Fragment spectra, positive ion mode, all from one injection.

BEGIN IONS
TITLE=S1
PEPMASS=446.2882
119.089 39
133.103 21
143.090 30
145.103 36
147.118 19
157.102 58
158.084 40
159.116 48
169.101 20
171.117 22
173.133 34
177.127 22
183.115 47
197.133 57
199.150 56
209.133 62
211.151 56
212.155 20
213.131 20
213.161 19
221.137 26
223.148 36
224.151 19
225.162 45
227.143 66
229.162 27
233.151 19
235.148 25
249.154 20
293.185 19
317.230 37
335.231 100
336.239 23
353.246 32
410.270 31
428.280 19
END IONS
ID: Ion formula C26H40NO5+; adduct and structure open. Elutes at 268 s.
Peak formulas, by exact mass: m/z 428.280 C26H38NO4+ loss of H2O; m/z 410.270 C26H36NO3+ loss of 2 H2O; m/z 353.246 C24H33O2+ loss of C2H7NO3; m/z 235.148 C18H19+; m/z 227.143 C16H19O+; m/z 225.162 C17H21+; m/z 224.151 C9H22NO5+; m/z 223.148 C17H19+; m/z 211.151 C16H19+; m/z 209.133 C16H17+; m/z 199.150 C15H19+; m/z 197.133 C15H17+; m/z 177.127 C12H17O+; m/z 173.133 C13H17+; m/z 171.117 C13H15+; m/z 169.101 C13H13+; m/z 159.116 C12H15+; m/z 157.102 C12H13+; m/z 147.118 C11H15+; m/z 145.103 C11H13+

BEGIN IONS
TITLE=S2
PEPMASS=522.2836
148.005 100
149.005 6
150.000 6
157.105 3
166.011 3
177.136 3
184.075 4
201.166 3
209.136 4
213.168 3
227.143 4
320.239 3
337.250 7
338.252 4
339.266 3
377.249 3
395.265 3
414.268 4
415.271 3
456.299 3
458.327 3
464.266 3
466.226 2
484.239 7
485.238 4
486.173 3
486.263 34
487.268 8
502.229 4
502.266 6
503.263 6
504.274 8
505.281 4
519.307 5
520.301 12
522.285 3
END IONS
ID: C26H45NNaO6S+; most likely C26H45NO6S as [M+Na]+. No structure assigned. Likely class: Steroids and steroid derivatives. Elutes at 265 s.
Possible structures for C26H45NO6S [M+Na]+ (probability): Taurodeoxycholic acid, CC(CCC(=O)NCCS(=O)(=O)O)C1CCC2C3CCC4CC(O)CCC4(C)C3CC(O)C12C: 7%; CC(CCC(=O)NCCS(=O)(=O)O)C1CCC2C1C(C)CC1C2C(O)CC2CC(O)CCC21C: 3%; other: 90%
Peak formulas, by exact mass: m/z 522.285 C26H45NNaO6S+ precursor; m/z 504.274 C26H43NNaO5S+ loss of H2O

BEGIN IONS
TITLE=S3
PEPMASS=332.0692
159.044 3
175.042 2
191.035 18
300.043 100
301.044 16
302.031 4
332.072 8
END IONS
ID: [M+H]+ of C15H13N3O4S; best candidate, uncertain: COC(=O)Nc1nc2ccc(S(=O)(=O)c3ccccc3)cc2[nH]1. Elutes at 239 s.
Possible structures for C15H13N3O4S [M+H]+ (probability): COC(=O)Nc1nc2ccc(S(=O)(=O)c3ccccc3)cc2[nH]1: 62%; other: 38%
Peak formulas, by exact mass: m/z 332.072 C15H14N3O4S+ precursor; m/z 300.043 C14H10N3O3S+ loss of CH4O; m/z 191.035 C10H7O4+

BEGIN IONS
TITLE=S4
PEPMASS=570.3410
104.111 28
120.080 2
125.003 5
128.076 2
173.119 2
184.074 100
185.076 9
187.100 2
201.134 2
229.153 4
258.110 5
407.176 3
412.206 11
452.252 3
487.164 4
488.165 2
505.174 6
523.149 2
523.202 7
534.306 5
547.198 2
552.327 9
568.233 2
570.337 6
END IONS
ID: A weak lead: LPC 18:1;O3, C26H52NO10P, [M+H]+. A better scan would help confirm this. Elutes at 232 s.
Peak formulas, by exact mass: m/z 570.337 C26H53NO10P+ precursor; m/z 552.327 C26H51NO9P+ loss of H2O; m/z 412.206 C17H35NO8P+; m/z 258.110 C8H21NO6P+

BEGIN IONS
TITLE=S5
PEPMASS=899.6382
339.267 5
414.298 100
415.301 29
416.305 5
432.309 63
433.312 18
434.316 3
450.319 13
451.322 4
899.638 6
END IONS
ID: Ion formula C52H87N2O10+; adduct and structure open. A better scan would help confirm this. Elutes at 284 s.

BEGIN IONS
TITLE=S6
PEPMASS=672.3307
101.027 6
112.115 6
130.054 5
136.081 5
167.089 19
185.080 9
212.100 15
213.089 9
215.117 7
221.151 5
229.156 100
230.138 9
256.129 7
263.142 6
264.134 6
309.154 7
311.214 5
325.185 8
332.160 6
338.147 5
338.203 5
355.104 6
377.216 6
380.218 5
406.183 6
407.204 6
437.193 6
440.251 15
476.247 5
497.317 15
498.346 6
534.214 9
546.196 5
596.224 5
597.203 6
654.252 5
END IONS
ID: No annotation. Elutes at 221 s.

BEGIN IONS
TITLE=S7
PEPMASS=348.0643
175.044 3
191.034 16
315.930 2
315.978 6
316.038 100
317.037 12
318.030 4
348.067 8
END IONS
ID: [M+H]+ of C15H13N3O5S; best candidate, uncertain: COC(=O)Nc1nc2ccc(S(=O)(=O)c3ccc(O)cc3)cc2[nH]1. Elutes at 206 s.
Possible structures for C15H13N3O5S [M+H]+ (probability): COC(=O)Nc1nc2ccc(S(=O)(=O)c3ccc(O)cc3)cc2[nH]1: 64%; other: 36%
Peak formulas, by exact mass: m/z 348.067 C15H14N3O5S+ precursor; m/z 316.038 C14H10N3O4S+ loss of CH4O; m/z 191.034 C10H7O4+

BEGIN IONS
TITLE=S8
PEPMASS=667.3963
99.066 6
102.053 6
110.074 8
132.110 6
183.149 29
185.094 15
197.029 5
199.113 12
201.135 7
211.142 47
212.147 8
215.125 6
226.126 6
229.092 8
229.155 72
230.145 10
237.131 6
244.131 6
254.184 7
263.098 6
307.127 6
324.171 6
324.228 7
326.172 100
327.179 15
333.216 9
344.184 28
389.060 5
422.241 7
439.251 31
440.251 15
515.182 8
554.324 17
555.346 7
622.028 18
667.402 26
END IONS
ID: Ion formula probably C32H55N6O9+. A better scan would help confirm this. Elutes at 215 s.
Peak formulas, by exact mass: m/z 667.402 C32H55N6O9+ precursor; m/z 440.251 C20H34N5O6+; m/z 439.251 C16H35N6O8+; m/z 244.131 C10H18N3O4+; m/z 229.155 C11H21N2O3+; m/z 215.125 C7H15N6O2+; m/z 211.142 C6H19N4O4+; m/z 201.135 C8H17N4O2+; m/z 199.113 C14H15O+; m/z 185.094 C8H13N2O3+; m/z 183.149 C10H19N2O+

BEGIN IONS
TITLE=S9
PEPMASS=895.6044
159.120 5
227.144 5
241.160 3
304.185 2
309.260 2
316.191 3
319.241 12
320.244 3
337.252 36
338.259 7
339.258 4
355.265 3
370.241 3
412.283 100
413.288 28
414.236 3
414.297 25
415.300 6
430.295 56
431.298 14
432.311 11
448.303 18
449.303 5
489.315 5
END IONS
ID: Ion formula probably C52H83N2O10+. This ion alone may not settle the call. Elutes at 300 s.
Peak formulas, by exact mass: m/z 432.311 C26H42NO4+; m/z 430.295 C26H40NO4+; m/z 412.283 C26H38NO3+; m/z 227.144 C16H19O+

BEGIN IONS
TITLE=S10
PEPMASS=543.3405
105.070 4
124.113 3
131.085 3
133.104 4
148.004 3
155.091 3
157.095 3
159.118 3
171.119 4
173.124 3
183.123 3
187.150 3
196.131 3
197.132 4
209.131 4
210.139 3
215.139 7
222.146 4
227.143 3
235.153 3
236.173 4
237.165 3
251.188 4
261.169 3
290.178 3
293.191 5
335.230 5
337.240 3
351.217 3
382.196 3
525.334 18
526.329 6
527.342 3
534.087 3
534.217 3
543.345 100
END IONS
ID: Precursor loses H2O to 525.334. By mass alone: 124.113 C8H14N+. Elutes at 242 s.

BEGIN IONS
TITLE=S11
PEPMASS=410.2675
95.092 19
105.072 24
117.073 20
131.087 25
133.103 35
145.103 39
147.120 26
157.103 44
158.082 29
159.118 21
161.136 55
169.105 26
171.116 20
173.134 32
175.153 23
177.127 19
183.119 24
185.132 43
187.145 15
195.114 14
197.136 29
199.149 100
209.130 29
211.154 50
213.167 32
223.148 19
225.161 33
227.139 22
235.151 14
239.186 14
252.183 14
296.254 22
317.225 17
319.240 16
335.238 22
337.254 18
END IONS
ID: Precursor loses C2H5NO2 to 335.238. Elutes at 296 s.

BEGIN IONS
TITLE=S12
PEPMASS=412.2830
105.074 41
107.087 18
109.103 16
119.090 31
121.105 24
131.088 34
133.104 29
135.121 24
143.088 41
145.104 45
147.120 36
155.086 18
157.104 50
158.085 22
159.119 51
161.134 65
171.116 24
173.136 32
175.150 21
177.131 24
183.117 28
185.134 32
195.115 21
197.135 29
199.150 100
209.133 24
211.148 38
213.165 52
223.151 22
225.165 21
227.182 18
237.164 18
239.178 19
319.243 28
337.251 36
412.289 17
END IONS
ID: C26H38NO3+; most likely C26H41NO5 as [M+H-2H2O]+. No structure assigned. Elutes at 297 s.
Peak formulas, by exact mass: m/z 412.289 C26H38NO3+ precursor; m/z 337.251 C24H33O+ loss of C2H5NO2; m/z 319.243 C24H31+ loss of C2H7NO3; m/z 239.178 C18H23+; m/z 237.164 C18H21+; m/z 227.182 C17H23+; m/z 225.165 C17H21+; m/z 223.151 C17H19+; m/z 213.165 C16H21+; m/z 211.148 C16H19+; m/z 209.133 C16H17+; m/z 199.150 C15H19+; m/z 197.135 C15H17+; m/z 195.115 C15H15+; m/z 185.134 C14H17+; m/z 183.117 C14H15+; m/z 175.150 C13H19+; m/z 171.116 C13H15+; m/z 161.134 C12H17+; m/z 159.119 C12H15+; m/z 155.086 C12H11+; m/z 131.088 C10H11+; m/z 109.103 C8H13+; m/z 107.087 C8H11+

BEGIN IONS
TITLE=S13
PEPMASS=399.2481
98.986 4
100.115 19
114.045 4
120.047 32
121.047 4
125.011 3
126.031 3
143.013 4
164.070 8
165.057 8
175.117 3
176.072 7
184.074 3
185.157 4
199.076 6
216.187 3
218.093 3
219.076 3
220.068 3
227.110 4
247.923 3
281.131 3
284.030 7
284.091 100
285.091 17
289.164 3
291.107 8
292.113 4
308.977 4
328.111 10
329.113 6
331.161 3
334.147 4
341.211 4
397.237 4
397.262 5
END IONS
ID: Ion formula probably C18H40O7P+. This ion alone may not settle the call. Much of the strong signal is not assigned to this ion. Elutes at 229 s.

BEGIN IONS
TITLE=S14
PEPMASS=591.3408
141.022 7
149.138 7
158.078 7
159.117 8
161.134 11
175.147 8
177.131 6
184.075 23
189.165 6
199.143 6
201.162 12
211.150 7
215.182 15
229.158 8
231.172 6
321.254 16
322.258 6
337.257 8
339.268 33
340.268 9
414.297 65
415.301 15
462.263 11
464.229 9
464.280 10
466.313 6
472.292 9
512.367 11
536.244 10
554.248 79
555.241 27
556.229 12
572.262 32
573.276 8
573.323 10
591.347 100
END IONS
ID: Ion formula probably C28H52N2O9P+. This ion alone may not settle the call. Elutes at 260 s.
Peak formulas, by exact mass: m/z 591.347 C28H52N2O9P+ precursor; m/z 464.280 C22H43NO7P+; m/z 462.263 C22H41NO7P+; m/z 337.257 C17H37O6+; m/z 231.172 C11H23N2O3+; m/z 229.158 C16H21O+; m/z 215.182 C16H23+; m/z 211.150 C16H19+; m/z 199.143 C10H19N2O2+; m/z 189.165 C14H21+; m/z 175.147 C13H19+; m/z 161.134 C12H17+; m/z 159.117 C12H15+

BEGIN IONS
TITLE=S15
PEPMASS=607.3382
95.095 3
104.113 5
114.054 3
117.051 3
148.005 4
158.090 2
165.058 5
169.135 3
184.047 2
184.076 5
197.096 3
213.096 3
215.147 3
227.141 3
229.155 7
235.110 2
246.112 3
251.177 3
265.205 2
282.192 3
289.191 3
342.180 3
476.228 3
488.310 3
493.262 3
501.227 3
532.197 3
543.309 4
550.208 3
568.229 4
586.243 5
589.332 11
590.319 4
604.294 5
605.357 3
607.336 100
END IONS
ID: Precursor loses NH3 to 590.319, H2O to 589.332. Elutes at 229 s.

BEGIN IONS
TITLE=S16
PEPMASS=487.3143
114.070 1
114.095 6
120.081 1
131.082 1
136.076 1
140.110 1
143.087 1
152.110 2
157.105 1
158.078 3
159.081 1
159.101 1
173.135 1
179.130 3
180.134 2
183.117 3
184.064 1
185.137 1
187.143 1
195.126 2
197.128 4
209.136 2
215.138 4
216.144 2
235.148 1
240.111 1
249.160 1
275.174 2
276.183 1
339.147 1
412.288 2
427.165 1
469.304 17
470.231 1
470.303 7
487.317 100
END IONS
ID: Precursor loses H2O to 469.304, C2H5NO2 to 412.288. Elutes at 220 s.

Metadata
Source given for the study: animalia
Mass spectrometer: maXis
Preparation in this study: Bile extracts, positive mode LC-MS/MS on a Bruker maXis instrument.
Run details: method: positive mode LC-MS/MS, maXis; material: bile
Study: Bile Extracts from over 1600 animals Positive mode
Tags: Bile Acids, Animals, Bile Salts
